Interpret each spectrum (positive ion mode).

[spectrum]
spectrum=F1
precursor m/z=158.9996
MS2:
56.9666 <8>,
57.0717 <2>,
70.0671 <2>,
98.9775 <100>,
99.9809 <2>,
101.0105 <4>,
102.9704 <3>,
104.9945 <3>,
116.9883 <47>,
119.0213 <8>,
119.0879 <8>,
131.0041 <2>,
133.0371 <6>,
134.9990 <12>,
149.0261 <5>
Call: Neutral losses: C2H2O to 116.9883, C2H4O2 to 98.9775. Retention 13.9 min.

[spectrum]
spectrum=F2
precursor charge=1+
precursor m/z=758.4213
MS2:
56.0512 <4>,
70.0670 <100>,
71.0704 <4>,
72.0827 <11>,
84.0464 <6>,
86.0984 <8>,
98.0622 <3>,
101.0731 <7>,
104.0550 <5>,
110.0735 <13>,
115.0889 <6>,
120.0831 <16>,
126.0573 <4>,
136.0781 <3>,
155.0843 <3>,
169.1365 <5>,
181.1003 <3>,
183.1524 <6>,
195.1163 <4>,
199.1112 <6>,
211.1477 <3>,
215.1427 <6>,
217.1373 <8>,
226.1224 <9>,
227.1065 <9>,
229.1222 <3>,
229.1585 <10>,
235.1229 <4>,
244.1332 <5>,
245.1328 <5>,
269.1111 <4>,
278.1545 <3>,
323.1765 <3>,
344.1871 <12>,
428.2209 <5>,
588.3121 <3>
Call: Ion formula C36H56N9O9+; adduct and structure open. This ion alone may not settle the call. Some main peaks are unassigned, so the spectrum may be mixed. Retention 8.7 min.

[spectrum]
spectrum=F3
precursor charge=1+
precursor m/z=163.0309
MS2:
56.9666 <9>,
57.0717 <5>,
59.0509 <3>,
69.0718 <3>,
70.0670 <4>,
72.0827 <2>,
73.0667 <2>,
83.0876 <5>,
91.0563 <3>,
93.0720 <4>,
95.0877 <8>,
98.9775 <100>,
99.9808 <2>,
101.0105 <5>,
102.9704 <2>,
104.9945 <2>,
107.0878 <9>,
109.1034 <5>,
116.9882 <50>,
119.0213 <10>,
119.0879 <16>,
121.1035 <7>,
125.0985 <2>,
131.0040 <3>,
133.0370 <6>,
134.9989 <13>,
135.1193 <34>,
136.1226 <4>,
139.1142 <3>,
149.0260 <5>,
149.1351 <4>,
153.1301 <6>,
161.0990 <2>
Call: Neutral losses: C2H4 to 134.9989, C2H6O to 116.9882. Retention 13.5 min.

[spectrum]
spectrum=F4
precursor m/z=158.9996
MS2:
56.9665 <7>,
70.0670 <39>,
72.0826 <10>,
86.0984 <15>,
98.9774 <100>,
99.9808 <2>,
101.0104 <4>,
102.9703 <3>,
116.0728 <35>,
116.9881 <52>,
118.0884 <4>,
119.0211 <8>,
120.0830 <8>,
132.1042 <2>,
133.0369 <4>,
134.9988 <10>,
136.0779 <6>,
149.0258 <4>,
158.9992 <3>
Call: Neutral losses: C2H2O to 116.9881, C2H4O2 to 98.9774. Retention 10.4 min.

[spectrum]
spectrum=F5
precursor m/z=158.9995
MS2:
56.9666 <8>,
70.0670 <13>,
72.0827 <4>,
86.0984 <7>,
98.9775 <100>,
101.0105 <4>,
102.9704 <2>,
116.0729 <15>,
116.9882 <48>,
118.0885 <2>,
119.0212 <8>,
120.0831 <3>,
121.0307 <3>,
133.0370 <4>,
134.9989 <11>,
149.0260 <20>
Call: Neutral losses: C2H2O to 116.9882, C2H4O2 to 98.9775. Retention 11.1 min.

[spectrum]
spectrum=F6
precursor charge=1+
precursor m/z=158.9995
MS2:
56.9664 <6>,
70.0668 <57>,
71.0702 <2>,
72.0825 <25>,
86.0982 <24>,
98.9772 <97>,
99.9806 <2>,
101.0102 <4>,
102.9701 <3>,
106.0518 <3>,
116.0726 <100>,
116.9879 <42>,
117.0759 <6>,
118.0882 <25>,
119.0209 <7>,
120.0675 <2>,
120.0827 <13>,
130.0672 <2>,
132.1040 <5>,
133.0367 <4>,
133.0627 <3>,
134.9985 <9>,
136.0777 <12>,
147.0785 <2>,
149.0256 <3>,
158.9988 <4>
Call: Neutral losses: C2H2O to 116.9879, C2H4O2 to 98.9772. Retention 9.5 min.

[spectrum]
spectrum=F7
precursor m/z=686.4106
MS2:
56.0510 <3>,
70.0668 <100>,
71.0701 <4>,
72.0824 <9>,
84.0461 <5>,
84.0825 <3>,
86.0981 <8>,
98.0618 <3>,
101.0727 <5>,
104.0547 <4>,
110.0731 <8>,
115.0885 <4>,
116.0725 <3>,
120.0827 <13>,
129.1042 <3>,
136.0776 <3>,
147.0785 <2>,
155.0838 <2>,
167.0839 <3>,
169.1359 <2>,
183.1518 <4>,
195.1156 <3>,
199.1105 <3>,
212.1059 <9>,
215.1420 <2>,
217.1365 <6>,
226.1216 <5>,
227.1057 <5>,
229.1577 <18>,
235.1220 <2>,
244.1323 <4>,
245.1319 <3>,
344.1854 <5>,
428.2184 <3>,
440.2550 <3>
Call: Ion formula probably C31H56N7O10+. This ion alone may not settle the call. Some main peaks are unassigned, so the spectrum may be mixed. Retention 8.2 min.

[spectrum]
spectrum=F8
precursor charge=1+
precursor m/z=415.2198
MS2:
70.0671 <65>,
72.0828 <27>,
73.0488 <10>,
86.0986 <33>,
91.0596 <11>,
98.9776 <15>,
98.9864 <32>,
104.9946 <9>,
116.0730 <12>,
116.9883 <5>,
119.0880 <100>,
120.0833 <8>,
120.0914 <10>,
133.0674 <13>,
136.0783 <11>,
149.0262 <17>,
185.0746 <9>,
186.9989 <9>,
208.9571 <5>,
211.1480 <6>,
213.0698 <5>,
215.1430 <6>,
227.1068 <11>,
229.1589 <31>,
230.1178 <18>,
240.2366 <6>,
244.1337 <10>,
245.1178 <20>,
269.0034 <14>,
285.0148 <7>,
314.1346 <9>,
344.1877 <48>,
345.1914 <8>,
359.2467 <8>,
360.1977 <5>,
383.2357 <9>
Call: Ion formula probably C18H31N4O7+. The call may need more than this one scan. Some main peaks are unassigned, so the spectrum may be mixed. Retention 13.8 min.

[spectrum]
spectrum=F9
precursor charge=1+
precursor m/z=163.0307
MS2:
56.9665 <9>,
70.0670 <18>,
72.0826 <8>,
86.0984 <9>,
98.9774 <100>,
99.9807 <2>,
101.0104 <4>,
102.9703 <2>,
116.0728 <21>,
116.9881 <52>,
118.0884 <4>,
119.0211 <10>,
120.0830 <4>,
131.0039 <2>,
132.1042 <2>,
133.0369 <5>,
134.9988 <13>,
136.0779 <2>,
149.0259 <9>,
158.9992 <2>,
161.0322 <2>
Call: Neutral losses: C2H4 to 134.9988, C2H6O to 116.9881. Retention 11.0 min.

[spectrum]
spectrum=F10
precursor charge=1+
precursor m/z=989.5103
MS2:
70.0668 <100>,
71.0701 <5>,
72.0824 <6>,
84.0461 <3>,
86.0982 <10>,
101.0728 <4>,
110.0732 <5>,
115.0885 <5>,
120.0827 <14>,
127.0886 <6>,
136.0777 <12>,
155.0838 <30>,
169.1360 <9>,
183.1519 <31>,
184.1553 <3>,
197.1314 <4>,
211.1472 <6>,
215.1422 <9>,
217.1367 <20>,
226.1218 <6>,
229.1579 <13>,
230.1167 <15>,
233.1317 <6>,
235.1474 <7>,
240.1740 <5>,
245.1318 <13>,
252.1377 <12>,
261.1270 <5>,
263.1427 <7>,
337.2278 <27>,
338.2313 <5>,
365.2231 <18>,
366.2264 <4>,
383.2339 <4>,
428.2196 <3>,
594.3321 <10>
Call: Ion formula probably C48H66N14NaO8+. This ion alone may not settle the call. Retention 9.3 min.

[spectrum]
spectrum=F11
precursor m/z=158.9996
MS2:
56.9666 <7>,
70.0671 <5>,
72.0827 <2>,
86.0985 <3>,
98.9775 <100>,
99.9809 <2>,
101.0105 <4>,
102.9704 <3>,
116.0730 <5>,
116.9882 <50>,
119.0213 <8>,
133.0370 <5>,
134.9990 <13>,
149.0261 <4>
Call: Neutral losses: C2H2O to 116.9882, C2H4O2 to 98.9775. Retention 12.6 min.

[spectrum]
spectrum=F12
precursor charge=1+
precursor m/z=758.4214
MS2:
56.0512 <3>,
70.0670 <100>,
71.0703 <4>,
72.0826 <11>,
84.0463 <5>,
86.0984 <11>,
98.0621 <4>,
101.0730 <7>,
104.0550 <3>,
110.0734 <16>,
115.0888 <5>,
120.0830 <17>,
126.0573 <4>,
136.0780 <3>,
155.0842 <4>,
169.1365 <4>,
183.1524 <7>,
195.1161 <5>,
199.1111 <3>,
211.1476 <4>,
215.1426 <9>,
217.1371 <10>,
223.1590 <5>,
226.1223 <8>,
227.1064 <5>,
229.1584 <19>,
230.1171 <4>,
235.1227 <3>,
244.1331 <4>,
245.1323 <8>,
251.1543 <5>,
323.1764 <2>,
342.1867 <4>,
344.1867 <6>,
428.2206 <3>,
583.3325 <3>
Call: Ion formula probably C36H56N9O9+. This ion alone may not settle the call. Some main peaks are unassigned, so the spectrum may be mixed. Retention 9.0 min.

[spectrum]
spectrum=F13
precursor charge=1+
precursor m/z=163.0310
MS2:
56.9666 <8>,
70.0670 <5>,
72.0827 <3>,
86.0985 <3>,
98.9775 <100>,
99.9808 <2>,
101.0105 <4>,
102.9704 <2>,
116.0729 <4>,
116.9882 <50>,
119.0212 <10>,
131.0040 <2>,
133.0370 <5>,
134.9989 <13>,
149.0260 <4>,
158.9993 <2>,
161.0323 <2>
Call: Neutral losses: C2H4 to 134.9989, C2H6O to 116.9882. Retention 12.5 min.

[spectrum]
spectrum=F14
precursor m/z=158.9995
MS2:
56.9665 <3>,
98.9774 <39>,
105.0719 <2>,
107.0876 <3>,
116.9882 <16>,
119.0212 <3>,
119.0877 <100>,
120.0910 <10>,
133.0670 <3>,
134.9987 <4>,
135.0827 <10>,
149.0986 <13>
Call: Neutral losses: C2H2O to 116.9882, C2H4O2 to 98.9774. Retention 13.3 min.

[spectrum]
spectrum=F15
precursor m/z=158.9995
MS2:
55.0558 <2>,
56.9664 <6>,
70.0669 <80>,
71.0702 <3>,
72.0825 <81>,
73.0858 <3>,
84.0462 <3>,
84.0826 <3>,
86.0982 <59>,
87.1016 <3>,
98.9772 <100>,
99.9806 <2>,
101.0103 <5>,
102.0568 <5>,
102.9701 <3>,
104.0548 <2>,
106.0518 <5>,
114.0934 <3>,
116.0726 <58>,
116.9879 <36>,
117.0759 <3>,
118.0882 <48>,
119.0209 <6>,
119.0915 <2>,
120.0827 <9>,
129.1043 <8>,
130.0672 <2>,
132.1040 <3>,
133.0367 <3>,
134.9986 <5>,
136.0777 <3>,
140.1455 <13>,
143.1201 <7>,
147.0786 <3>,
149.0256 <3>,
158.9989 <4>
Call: Neutral losses: C2H2O to 116.9879, C2H4O2 to 98.9772. Retention 8.2 min.

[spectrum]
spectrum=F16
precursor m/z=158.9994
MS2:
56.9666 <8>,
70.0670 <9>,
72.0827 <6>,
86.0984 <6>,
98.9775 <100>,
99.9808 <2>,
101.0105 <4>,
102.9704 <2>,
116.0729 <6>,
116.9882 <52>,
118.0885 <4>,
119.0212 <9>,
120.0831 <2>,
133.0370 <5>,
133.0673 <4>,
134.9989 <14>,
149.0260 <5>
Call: Neutral losses: C2H2O to 116.9882, C2H4O2 to 98.9775. Retention 11.8 min.

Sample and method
Instrument: Q Exactive
Preparation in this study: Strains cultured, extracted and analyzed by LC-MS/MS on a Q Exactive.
Run type: pooled QC
Data set: Tiny Earth JGI strains Batch 1
Accession: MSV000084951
